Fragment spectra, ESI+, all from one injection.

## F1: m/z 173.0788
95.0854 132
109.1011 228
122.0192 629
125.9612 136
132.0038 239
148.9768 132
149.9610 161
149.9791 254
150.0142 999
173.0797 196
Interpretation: Best ion formula, uncertain: C6H14NaO4+. This spectrum alone may not be enough to confirm it. Much of the strong signal is not assigned to this ion. It comes off at 1.9 min.

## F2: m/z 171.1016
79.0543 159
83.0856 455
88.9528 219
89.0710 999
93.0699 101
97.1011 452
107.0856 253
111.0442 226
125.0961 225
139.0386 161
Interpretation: Ion C9H15O3+, likely [M+H]+ of C9H14O3; structure open. (p = 0.81). It comes off at 2.0 min.
Peak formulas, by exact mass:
  125.0961 = C8H13O+ (CH2O2 lost)
  111.0442 = C6H7O2+ (C3H8O lost)
  107.0856 = C8H11+ (CH2O2 + H2O lost)
  97.1011 = C7H13+ (C2H2O3 lost)
  93.0699 = C7H9+ (C2H6O3 lost)
  83.0856 = C6H11+ (C3H4O3 lost)
  79.0543 = C6H7+ (C3H8O3 lost)

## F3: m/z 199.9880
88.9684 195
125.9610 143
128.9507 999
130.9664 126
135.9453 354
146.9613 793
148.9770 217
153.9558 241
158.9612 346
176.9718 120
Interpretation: Likely inorganic or metal-containing ion. (p = 0.80). It comes off at 2.0 min.

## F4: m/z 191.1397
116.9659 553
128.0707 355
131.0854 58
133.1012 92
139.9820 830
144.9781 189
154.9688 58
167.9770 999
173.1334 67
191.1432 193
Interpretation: By mass alone: 133.1012 C10H13+, 131.0854 C10H11+. It comes off at 2.0 min.

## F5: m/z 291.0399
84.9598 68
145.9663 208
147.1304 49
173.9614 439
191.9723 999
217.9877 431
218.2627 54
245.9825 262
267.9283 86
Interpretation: Likely inorganic or metal-containing ion. (p = 0.80). It comes off at 2.0 min.

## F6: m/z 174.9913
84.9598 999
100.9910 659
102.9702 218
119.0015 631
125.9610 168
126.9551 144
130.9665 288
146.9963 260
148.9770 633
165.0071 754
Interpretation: Likely inorganic or metal-containing ion. (p = 0.80). It comes off at 2.0 min.

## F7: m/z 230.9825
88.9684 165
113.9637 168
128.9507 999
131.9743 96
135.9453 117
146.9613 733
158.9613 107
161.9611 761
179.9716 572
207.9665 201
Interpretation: Likely inorganic or metal-containing ion. (p = 0.80). It comes off at 2.0 min.

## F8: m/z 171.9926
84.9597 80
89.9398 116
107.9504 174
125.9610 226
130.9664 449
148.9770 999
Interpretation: Likely inorganic or metal-containing ion. (p = 0.80). It comes off at 2.0 min.
